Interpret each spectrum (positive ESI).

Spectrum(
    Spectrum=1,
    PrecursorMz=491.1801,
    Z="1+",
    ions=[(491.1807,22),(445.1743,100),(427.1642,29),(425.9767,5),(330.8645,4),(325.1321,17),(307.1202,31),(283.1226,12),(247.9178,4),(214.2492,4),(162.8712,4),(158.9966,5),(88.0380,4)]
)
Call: Formula candidates: C19H31N4O9S+ (score 0.18, explains 73%). Precursor loses CH2O2 to 445.1743, CH2O2 + H2O to 427.1642. tR 167 s.

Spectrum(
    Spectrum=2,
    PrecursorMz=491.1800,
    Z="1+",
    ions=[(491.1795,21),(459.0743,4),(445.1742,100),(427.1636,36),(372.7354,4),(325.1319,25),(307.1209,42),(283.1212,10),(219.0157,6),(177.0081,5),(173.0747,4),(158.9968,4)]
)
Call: Formula candidates: C19H31N4O9S+ (score 0.15, explains 91%). Precursor loses CH2O2 to 445.1742, CH2O2 + H2O to 427.1636. tR 168 s.

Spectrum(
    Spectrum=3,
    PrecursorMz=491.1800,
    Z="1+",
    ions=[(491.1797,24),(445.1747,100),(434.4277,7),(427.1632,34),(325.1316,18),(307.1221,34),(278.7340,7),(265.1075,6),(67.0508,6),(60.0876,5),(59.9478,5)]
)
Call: Formula candidates: C27H27N2O7+ (score 0.67, explains 70%). Top candidate: [M+H]+ of C27H26N2O7. If C27H27N2O7+: fragment formulas: 445.1747 C26H25N2O5+, 307.1221 C22H15N2+, 265.1075 C14H17O5+. Precursor loses CH2O2 to 445.1747, CH2O2 + H2O to 427.1632. tR 170 s.

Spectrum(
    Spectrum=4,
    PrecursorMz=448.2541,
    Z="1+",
    ions=[(407.0923,6),(362.9562,6),(288.7489,5),(260.1079,5),(223.1325,61,"C13H19O3+"),(205.1224,100,"C13H17O2+"),(187.1118,7,"C13H15O+"),(159.1158,5),(121.0649,54,"C8H9O+"),(87.9733,4)]
)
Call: Tentative composition C21H38NO9+. Confidence 0.60. tR 206 s.

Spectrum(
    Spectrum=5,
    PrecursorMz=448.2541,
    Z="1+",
    ions=[(241.1440,6,"C13H21O4+"),(223.1326,63,"C13H19O3+"),(208.8163,3),(206.8750,3),(205.1223,100,"C13H17O2+"),(187.1112,3),(177.1271,5,"C12H17O+"),(159.8339,4),(159.1166,8,"C12H15+"),(127.0759,5,"C7H11O2+"),(121.0651,55,"C8H9O+"),(93.0706,4)]
)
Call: Tentative composition C21H38NO9+. Confidence 0.60. tR 206 s.

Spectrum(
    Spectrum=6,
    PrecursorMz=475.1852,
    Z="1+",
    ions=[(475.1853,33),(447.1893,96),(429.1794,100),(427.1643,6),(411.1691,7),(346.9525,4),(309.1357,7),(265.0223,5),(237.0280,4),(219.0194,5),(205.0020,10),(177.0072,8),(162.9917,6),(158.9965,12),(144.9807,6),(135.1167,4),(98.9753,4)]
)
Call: Precursor loses CO to 447.1893, CH2O2 to 429.1794. tR 211 s.

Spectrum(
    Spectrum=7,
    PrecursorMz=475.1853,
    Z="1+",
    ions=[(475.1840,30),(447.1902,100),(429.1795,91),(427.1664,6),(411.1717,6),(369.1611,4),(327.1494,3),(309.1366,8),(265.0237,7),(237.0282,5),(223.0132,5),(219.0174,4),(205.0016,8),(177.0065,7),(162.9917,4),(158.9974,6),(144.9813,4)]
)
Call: Precursor loses CO to 447.1902, CH2O2 to 429.1795. tR 212 s.

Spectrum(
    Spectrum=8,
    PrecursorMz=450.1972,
    ions=[(288.0580,63),(287.0540,24),(265.1068,19),(259.0810,14,"C11H15O7+"),(247.0977,14,"C14H15O4+"),(243.1594,18,"C13H23O4+"),(235.0973,17,"C13H15O4+"),(225.1484,16,"C13H21O3+"),(205.0866,16,"C12H13O3+"),(163.0743,12),(163.0609,14,"C6H11O5+"),(151.0751,13,"C9H11O2+"),(150.0764,12,"C5H12NO4+"),(145.0495,22,"C6H9O4+"),(139.0753,29,"C8H11O2+"),(133.0498,18,"C5H9O4+"),(127.0390,12,"C6H7O3+"),(121.0649,100,"C8H9O+"),(115.0393,49,"C5H7O3+"),(97.0289,28,"C5H5O2+"),(85.0287,18,"C4H5O2+"),(73.0290,33,"C3H5O2+")]
)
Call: [M+NH4]+ of C19H28O11; a weak lead is OCCc1ccc(OC2OC(COC3OCC(O)C(O)C3O)C(O)C(O)C2O)cc1 or something close to it. Confidence 0.50. tR 216 s.
Possible structures for C19H28O11 [M+NH4]+ (probability): 40% OCCc1ccc(OC2OC(COC3OCC(O)C(O)C3O)C(O)C(O)C2O)cc1 | 9% OCC1OC(OCCc2ccc(O)cc2)C(OC2OCC(O)C(O)C2O)C(O)C1O | 3% OCCc1ccc(OC2OC(COC3OC(CO)C(O)C3O)C(O)C(O)C2O)cc1 | 3% Oc1ccc(CCOC2OC(COC3OCC(O)C(O)C3O)C(O)C(O)C2O)cc1 | 45% other

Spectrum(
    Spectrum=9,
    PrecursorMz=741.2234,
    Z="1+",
    ions=[(433.1142,39,"C21H21O10+"),(283.3065,7),(271.0862,8),(271.0600,100,"C15H11O5+"),(268.1577,7),(260.3154,7),(210.7610,7),(187.9107,8)]
)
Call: Ion C33H41O19+, likely [M+H]+ of C33H40O19; structure open. Confidence 0.81. tR 224 s.
Possible structures for C33H40O19 [M+H]+ (probability): 11% CC1OC(OC2C(Oc3ccc(-c4coc5cc(OC6OC(CO)C(O)C(O)C6O)cc(O)c5c4=O)cc3)OC(CO)C(O)C2O)C(O)C(O)C1O | 6% CC1OC(OCC2OC(Oc3cc(O)c4c(=O)cc(-c5ccc(O)cc5)oc4c3)C(O)C(O)C2O)C(O)C(O)C1OC1OC(CO)C(O)C(O)C1O (in silico) | 5% CC1OC(OC2C(OC3C(CO)OC(Oc4cc(O)c5c(=O)c(-c6ccc(O)cc6)coc5c4)C(O)C3O)OC(CO)C(O)C2O)C(O)C(O)C1O | 5% CC1OC(OCC2OC(Oc3cc(O)c4c(=O)c(-c5ccc(O)cc5)coc4c3)C(O)C(O)C2O)C(O)C(O)C1OC1OC(CO)C(O)C(O)C1O | 73% other

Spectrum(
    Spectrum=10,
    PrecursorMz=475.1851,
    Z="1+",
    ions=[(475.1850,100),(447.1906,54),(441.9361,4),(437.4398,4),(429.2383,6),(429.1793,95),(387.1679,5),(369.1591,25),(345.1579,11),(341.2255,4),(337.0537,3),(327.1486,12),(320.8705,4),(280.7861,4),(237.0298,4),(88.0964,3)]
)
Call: Formula candidates: C27H27N2O6+ (score 0.72, explains 67%). Top candidate: [M+H]+ of C27H26N2O6. If C27H27N2O6+: peaks explained: 447.1906 C26H27N2O5+, 429.1793 C26H25N2O4+, 369.1591 C24H21N2O2+, 327.1486 C22H19N2O+. Precursor loses CO to 447.1906, CH2O2 to 429.1793. tR 240 s.

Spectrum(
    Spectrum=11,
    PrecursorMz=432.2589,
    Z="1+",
    ions=[(332.8743,5),(214.1627,5),(207.1380,12,"C13H19O2+"),(189.1274,100,"C13H17O+"),(147.1168,15,"C11H15+"),(145.1007,9,"C11H13+")]
)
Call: Ion C21H38NO8+, likely [M+NH4]+ of C21H34O8; structure open. This scan alone may not settle the call. Confidence 0.76. tR 246 s.

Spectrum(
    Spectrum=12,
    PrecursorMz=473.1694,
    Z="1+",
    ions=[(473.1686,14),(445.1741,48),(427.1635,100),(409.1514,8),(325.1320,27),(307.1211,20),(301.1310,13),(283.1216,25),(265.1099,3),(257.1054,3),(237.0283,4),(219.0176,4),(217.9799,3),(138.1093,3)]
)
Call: Formula candidates: C19H29N4O8S+ (score 0.10, explains 94%). Precursor loses CO to 445.1741, CH2O2 to 427.1635. tR 248 s.

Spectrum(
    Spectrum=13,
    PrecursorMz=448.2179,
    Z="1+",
    ions=[(371.7799,9),(348.1061,7),(346.2898,8),(227.8293,7),(164.0916,10,"C6H14NO4+"),(147.0652,39,"C6H11O4+"),(145.0497,8,"C6H9O4+"),(129.0549,74,"C6H9O3+"),(127.0390,9,"C6H7O3+"),(115.1057,7),(111.0440,7,"C6H7O2+"),(107.0317,6),(85.0288,100,"C4H5O2+"),(81.0060,7),(75.9366,5),(75.0446,7,"C3H7O2+"),(71.9759,7),(71.0499,33,"C4H7O+"),(60.9745,6),(57.0344,8,"C3H5O+")]
)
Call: [M+NH4]+ of C20H30O10; a weak lead is CC1OC(OC2C(O)C(CO)OC(OCCc3ccccc3)C2O)C(O)C(O)C1O or something close to it. Confidence 0.52. tR 258 s.
Possible structures for C20H30O10 [M+NH4]+ (probability): 30% 2-Phenylethyl D-rutinoside, CC1OC(OCC2OC(OCCc3ccccc3)C(O)C(O)C2O)C(O)C(O)C1O | 5% CC1OC(OC2C(O)C(CO)OC(OCCc3ccccc3)C2O)C(O)C(O)C1O | 4% CC1OC(OC2C(OCCc3ccccc3)OC(CO)C(O)C2O)C(O)C(O)C1O | 61% other

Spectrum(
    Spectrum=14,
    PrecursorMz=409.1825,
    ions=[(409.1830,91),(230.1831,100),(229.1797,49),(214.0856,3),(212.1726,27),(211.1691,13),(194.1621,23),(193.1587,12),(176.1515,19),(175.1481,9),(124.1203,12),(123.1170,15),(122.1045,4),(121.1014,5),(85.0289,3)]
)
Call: By mass alone: 123.1170 C9H15+, 121.1014 C9H13+. tR 265 s.

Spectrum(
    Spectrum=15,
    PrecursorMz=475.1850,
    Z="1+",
    ions=[(475.1848,95,"C27H27N2O6+ (precursor)"),(447.1908,45,"C26H27N2O5+ loss of CO"),(429.1791,100,"C26H25N2O4+ loss of CH2O2"),(369.1587,35,"C24H21N2O2+"),(359.1374,13,"C19H21NO6+•"),(345.1588,14,"C22H21N2O2+"),(327.1479,15,"C22H19N2O+"),(309.1436,5,"C15H21N2O5+"),(95.9647,4),(82.8765,5),(70.0658,5,"C4H8N+")]
)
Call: Tentative composition C27H27N2O6+. This scan alone may not settle the call. Confidence 0.55. tR 267 s.

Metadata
Source: Adansonia grandidieri
Mass spectrometer: Orbitrap Fusion
Run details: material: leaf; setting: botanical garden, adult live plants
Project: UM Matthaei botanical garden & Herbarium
